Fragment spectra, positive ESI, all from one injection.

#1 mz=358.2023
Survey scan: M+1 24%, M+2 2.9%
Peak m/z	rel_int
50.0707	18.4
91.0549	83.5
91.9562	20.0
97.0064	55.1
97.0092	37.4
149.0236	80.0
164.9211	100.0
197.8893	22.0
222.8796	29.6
Fragment formulas: 149.0236 C8H5O3+, 91.0549 C7H7+. Ion formula probably C21H28NO4+. Some main peaks are unassigned, so the spectrum may be mixed. It comes off at 33.6 min. CE 27.5.

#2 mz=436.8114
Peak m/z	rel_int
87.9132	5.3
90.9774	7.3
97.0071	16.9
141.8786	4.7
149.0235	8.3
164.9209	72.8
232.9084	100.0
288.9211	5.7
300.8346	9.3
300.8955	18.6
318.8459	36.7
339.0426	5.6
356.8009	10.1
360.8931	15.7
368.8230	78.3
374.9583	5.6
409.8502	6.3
Reads as inorganic or metal-containing ion. (p = 0.80) The spectrum may be mixed. It comes off at 33.6 min. CE 27.5.

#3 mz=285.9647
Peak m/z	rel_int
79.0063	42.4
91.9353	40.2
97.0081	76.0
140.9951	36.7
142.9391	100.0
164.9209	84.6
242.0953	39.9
Reads as inorganic or metal-containing ion. A better scan would help confirm this. (p = 0.78) The spectrum may be mixed. It comes off at 33.6 min. CE 27.5.

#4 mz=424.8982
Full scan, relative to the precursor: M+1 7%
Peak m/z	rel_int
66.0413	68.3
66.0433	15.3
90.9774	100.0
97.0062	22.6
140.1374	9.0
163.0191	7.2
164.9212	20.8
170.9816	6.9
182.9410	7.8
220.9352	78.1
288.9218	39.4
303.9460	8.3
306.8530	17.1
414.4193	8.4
Reads as inorganic or metal-containing ion. (p = 0.80). It comes off at 33.6 min. CE 27.5.

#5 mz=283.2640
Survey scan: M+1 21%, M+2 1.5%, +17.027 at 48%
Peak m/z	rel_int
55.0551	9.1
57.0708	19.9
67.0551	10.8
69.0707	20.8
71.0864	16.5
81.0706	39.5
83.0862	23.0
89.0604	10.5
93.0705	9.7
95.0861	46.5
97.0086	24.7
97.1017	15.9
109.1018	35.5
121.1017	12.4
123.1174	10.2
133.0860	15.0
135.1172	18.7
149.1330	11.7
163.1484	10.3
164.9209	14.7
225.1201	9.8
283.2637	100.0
Assigned ions: 109.1018 C8H13+, 95.0861 C7H11+, 81.0706 C6H9+. C18H35O2+; most likely C18H34O2 as [M+H]+. No structure assigned. (p = 0.90). It comes off at 33.7 min. CE 27.5.

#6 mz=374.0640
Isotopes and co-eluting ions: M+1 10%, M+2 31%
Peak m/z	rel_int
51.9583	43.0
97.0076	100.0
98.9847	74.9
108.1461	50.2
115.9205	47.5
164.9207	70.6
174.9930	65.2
Reads as inorganic or metal-containing ion. A better scan would help confirm this. (p = 0.78). It comes off at 33.6 min. CE 27.5.

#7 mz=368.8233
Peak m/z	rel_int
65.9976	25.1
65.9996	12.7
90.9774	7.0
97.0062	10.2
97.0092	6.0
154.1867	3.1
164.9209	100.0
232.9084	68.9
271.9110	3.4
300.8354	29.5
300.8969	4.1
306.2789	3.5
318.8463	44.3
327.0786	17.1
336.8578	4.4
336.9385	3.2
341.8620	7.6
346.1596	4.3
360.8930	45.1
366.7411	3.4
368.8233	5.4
Reads as inorganic or metal-containing ion. (p = 0.80) The spectrum may be mixed. It comes off at 33.5 min. CE 27.5.

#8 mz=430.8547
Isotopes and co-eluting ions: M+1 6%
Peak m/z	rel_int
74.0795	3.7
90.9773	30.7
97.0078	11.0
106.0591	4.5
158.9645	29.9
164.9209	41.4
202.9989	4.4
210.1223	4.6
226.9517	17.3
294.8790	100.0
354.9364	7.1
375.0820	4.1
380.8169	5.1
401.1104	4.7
Reads as inorganic or metal-containing ion. (p = 0.80). It comes off at 33.7 min. CE 27.5.

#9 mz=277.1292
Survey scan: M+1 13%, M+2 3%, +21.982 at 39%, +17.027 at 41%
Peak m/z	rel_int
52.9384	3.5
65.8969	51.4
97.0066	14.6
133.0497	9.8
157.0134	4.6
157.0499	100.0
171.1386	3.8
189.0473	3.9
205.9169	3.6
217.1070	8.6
Assigned ions: 217.1070 C10H17O5+, 157.0499 C7H9O4+, 133.0497 C5H9O4+. Likely Triethyl citrate, CCOC(=O)CC(O)(CC(=O)OCC)C(=O)OCC (C12H20O7, [M+H]+). (p = 0.81). It comes off at 33.6 min. CE 27.5.
Structure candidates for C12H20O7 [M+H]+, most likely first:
Triethyl citrate, CCOC(=O)CC(O)(CC(=O)OCC)C(=O)OCC (0.81)
something else (0.19)

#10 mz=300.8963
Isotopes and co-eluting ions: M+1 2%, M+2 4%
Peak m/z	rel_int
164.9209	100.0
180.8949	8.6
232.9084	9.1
Reads as inorganic or metal-containing ion. (p = 0.80). It comes off at 33.5 min. CE 27.5.

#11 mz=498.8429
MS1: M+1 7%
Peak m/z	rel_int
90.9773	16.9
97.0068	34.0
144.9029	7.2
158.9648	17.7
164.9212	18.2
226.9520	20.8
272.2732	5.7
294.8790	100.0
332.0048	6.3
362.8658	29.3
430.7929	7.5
Reads as inorganic or metal-containing ion. (p = 0.80). It comes off at 33.6 min. CE 27.5.

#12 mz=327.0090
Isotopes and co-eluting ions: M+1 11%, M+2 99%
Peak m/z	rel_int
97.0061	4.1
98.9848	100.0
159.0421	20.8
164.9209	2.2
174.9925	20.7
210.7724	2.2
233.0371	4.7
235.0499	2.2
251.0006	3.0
Ion formula probably C9H19Cl3O4P+. It comes off at 33.6 min. CE 27.5.

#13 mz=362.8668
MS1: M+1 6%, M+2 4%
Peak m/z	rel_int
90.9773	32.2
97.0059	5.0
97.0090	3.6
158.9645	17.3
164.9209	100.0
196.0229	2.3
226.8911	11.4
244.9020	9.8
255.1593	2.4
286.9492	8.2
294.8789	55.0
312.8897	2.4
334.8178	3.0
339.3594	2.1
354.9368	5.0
Reads as inorganic or metal-containing ion. (p = 0.80). It comes off at 33.6 min. CE 27.5.

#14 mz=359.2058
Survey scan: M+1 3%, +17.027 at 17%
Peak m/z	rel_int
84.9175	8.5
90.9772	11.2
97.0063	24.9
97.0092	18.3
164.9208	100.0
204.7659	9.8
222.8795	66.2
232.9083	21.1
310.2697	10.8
Ion formula probably C21H28NO4+. The selected precursor is its M+1 isotope peak. It comes off at 33.6 min. CE 27.5.

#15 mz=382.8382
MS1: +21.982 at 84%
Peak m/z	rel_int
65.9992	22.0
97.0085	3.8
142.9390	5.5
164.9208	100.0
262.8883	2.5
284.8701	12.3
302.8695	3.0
Reads as inorganic or metal-containing ion. (p = 0.80). It comes off at 33.6 min. CE 27.5.

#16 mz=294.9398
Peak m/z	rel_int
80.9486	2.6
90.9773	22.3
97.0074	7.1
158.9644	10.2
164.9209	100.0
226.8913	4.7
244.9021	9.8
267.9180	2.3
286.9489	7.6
Reads as inorganic or metal-containing ion. A better scan would help confirm this. (p = 0.78) The spectrum may be mixed. It comes off at 33.6 min. CE 27.5.

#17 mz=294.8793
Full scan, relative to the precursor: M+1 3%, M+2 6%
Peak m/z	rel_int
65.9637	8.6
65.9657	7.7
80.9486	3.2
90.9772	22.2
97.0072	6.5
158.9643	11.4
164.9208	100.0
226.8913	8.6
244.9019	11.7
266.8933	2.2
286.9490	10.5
Reads as inorganic or metal-containing ion. (p = 0.80). It comes off at 33.6 min. CE 27.5.

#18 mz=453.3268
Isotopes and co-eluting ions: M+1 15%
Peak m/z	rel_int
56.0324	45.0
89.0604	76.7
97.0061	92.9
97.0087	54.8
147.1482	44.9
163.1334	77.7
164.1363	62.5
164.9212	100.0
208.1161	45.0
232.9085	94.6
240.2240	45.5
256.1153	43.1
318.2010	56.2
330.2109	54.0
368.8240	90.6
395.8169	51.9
Ion formula probably C22H46NO8+. The selected precursor is its M+1 isotope peak. It comes off at 33.6 min. CE 27.5.

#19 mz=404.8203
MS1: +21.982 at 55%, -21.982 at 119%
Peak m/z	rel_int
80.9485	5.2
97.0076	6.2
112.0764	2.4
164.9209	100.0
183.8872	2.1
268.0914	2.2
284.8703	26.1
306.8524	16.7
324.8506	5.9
Reads as inorganic or metal-containing ion. (p = 0.80). It comes off at 33.7 min. CE 27.5.

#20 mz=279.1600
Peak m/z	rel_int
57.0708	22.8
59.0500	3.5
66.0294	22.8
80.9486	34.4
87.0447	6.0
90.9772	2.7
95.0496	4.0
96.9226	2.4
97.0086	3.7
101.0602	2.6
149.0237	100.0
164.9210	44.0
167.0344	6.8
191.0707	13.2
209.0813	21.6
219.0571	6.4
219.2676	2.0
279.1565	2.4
Ion formula probably C16H23O4+. A better scan would help confirm this. (p = 0.88) The spectrum may be mixed. It comes off at 33.6 min. CE 27.5.
Structure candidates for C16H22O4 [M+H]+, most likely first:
Diisobutyl phthalate, CC(C)COC(=O)c1ccccc1C(=O)OCC(C)C (0.11)
O=C1CCC2(CC1)OOC1(O2)C2CC3CC(C2)CC1C3 (0.03)
something else (0.86)

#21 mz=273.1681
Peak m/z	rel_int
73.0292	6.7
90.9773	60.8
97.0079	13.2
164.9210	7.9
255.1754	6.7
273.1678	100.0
Composition C12H26NaO5+; not identified further. This ion alone may not settle the call. The spectrum may be mixed. It comes off at 33.6 min. CE 27.5.

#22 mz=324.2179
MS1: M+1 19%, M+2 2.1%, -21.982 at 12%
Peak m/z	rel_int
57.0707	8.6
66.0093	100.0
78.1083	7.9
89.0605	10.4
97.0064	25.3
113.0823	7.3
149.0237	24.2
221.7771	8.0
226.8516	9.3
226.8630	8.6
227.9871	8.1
C18H30NO4+; most likely C18H26O4 as [M+NH4]+. No structure assigned. A better scan would help confirm this. (p = 0.75). It comes off at 33.6 min. CE 27.5.

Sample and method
Sample origin: Homo sapiens
Instrument: Thermo Q Exactive Orbitrap
Method: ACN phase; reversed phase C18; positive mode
Strain: TERT-hWA
Treatment: adipogenic differentiation cocktail
Extract: ACN phase
Time: day 12
Material: Adipocyte spheroids
Data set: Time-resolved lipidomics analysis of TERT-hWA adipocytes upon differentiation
